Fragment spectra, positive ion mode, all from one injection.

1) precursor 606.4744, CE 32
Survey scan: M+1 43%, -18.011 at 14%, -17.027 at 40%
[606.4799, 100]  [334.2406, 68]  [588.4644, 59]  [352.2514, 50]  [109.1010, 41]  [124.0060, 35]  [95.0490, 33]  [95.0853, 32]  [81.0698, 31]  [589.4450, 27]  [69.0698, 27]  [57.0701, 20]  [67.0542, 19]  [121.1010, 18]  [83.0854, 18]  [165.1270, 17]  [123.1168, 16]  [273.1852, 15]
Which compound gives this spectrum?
Mass differences fit NH3 to 589.4450, H2O to 588.4644. Low-mass fragments fit 109.1010 C8H13+, 95.0853 C7H11+, 83.0854 C6H11+, 81.0698 C6H9+, 69.0698 C5H9+, 67.0542 C5H7+, 57.0701 C4H9+. Ranked ion formulas (unconfirmed): C33H68NO6S+, score 0.11. RT = 7.7 min

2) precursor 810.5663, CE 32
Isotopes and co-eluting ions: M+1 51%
[669.5461, 100](C43H73O5+ (C2H8NO4P lost))  [810.5652, 39](precursor)  [387.2886, 36](C25H39O3+)  [331.2627, 29](C22H35O2+)  [184.0730, 23](C5H15NO4P+)  [175.1480, 11](C13H19+)  [95.0855, 10](C7H11+)  [69.0698, 10](C5H9+)  [81.0697, 9](C6H9+)  [67.0542, 8](C5H7+)  [670.5502, 8]  [179.1427, 7](C12H19O+)  [119.0854, 6](C9H11+)  [83.0854, 6](C6H11+)  [109.1009, 6](C8H13+)  [133.1007, 6](C10H13+)  [71.0854, 5](C5H11+)  [93.0697, 5](C7H9+)
What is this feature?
Best ion formula, uncertain: C45H81NO9P+. Class: Glycerophospholipids. RT = 7.7 min

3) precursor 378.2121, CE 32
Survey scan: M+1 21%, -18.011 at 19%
[378.2121, 100](precursor)  [97.0646, 53](C6H9O+)  [99.0439, 44](C5H7O2+)  [85.0646, 26](C5H9O+)  [101.0595, 24](C5H9O2+)  [57.0335, 24](C3H5O+)  [71.0490, 23](C4H7O+)  [113.0593, 23](C6H9O2+)  [123.0803, 21]  [212.8338, 18]  [115.0749, 17](C6H11O2+)  [55.0544, 16](C4H7+)  [59.0492, 16](C3H7O+)  [69.0698, 16](C5H9+)  [67.0543, 16](C5H7+)  [73.0646, 13](C4H9O+)  [95.0852, 12](C7H11+)  [131.0698, 12](C6H11O3+)
Annotation?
Best ion formula, uncertain: C17H32NO8+. This scan alone may not settle the call. RT = 7.8 min.
Chance of each structure for C17H28O8 [M+NH4]+: C(OCC(COCC1CO1)(COCC1CO1)COCC1CO1)C1CO1, p=19% | none of these, p=81%

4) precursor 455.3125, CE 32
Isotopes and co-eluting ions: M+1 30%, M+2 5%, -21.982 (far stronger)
[455.3118, 100](precursor)  [175.0151, 28]  [95.0490, 25](C6H7O+)  [96.0523, 6]  [212.8751, 3]  [57.0699, 2](C4H9+)  [71.0853, 2](C5H11+)  [438.4373, 2]  [437.4316, 2]  [69.0697, 2](C5H9+)  [111.0261, 2]  [95.0853, 2](C7H11+)  [109.1010, 1](C8H13+)  [85.1009, 1](C6H13+)  [97.1010, 1](C7H13+)  [83.0851, 1](C6H11+)
Best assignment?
Best ion formula, uncertain: C27H44NaO4+. This scan alone may not settle the call. RT = 7.8 min.
Chance of each structure for C27H44O4 [M+Na]+: CC(C)CCCCCCCOC(=O)c1ccccc1C(=O)OCCCCCCC(C)C, p=6% | 2-O-decyl 1-O-nonyl benzene-1,2-dicarboxylate, CCCCCCCCCCOC(=O)c1ccccc1C(=O)OCCCCCCCCC, p=5% | none of these, p=89%

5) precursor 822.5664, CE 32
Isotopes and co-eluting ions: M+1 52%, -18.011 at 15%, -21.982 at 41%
[184.0728, 100](C5H15NO4P+)  [822.5643, 24](precursor)  [86.0963, 21](C5H12N+)  [124.9995, 13](C2H6O4P+)  [339.2890, 9](C21H39O3+)  [804.5546, 8](C46H79NO8P+ (H2O lost))  [340.2921, 7]  [60.0808, 4](C3H10N+)  [386.2768, 4]
What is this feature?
C46H81NO9P+; most likely C46H80NO9P as [M+H]+. No structure assigned. Class: Glycerophospholipids. RT = 7.8 min

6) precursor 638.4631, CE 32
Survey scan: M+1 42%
[123.1165, 100]  [95.0854, 49](C7H11+)  [81.0697, 47](C6H9+)  [109.1010, 46](C8H13+)  [95.0490, 44](C6H7O+)  [83.0490, 44](C5H7O+)  [57.0700, 37](C4H9+)  [83.0854, 28](C6H11+)  [67.0541, 28](C5H7+)  [638.4697, 27]  [69.0698, 25](C5H9+)  [603.5358, 25]  [71.0854, 25](C5H11+)  [107.0853, 24](C8H11+)  [55.0544, 22](C4H7+)  [121.1008, 20]  [109.0648, 19](C7H9O+)  [85.0646, 17](C5H9O+)
Best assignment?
C36H64NO8+; most likely C36H60O8 as [M+NH4]+. No structure assigned. RT = 7.9 min

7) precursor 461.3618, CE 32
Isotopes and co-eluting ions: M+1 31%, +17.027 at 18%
[149.0231, 100](C8H5O3+)  [85.1011, 70](C6H13+)  [71.0854, 52](C5H11+)  [57.0700, 51](C4H9+)  [167.0336, 23](C8H7O4+)  [307.1898, 11](C18H27O4+ (C11H22 lost))  [99.1167, 9](C7H15+)  [83.0854, 6](C6H11+)  [321.2061, 6](C19H29O4+ (C10H20 lost))  [461.3575, 5](precursor)
Which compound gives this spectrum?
[M+H]+ of C29H48O4; a weak lead is CC(C)CCCCCCCCOC(=O)c1ccccc1C(=O)OCCCCCCCC(C)C or something close to it. RT = 7.9 min.
Chance of each structure for C29H48O4 [M+H]+: CC(C)CCCCCCCCOC(=O)c1ccccc1C(=O)OCCCCCCCC(C)C, p=8% | 1-O-decyl 2-O-undecyl benzene-1,2-dicarboxylate, CCCCCCCCCCCOC(=O)c1ccccc1C(=O)OCCCCCCCCCC, p=8% | CC(C)CCCCCCCCCCOC(=O)c1ccccc1C(=O)OCCCCCC(C)C, p=5% | 1-O-decyl 2-O-(9-methyldecyl) benzene-1,2-dicarboxylate, CCCCCCCCCCOC(=O)c1ccccc1C(=O)OCCCCCCCCC(C)C, p=4% | 2-O-(8-methylnonyl) 1-O-undecyl benzene-1,2-dicarboxylate, CCCCCCCCCCCOC(=O)c1ccccc1C(=O)OCCCCCCCC(C)C, p=3% | none of these, p=72%

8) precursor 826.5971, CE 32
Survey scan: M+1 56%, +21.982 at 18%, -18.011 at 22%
[184.0728, 100](C5H15NO4P+)  [86.0963, 23](C5H12N+)  [808.5859, 16](C46H83NO8P+ (H2O lost))  [124.9995, 12](C2H6O4P+)  [146.9815, 5]  [643.4696, 4](C36H68O7P+ (C10H17NO2 lost))
What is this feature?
C46H85NO9P+; most likely C46H84NO9P as [M+H]+. No structure assigned. RT = 7.9 min

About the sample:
Organism: Mus musculus
Mass spectrometer: Thermo Q Exactive HF hybrid Orbitrap
Medium: standard chow diet
Material: liver
Title: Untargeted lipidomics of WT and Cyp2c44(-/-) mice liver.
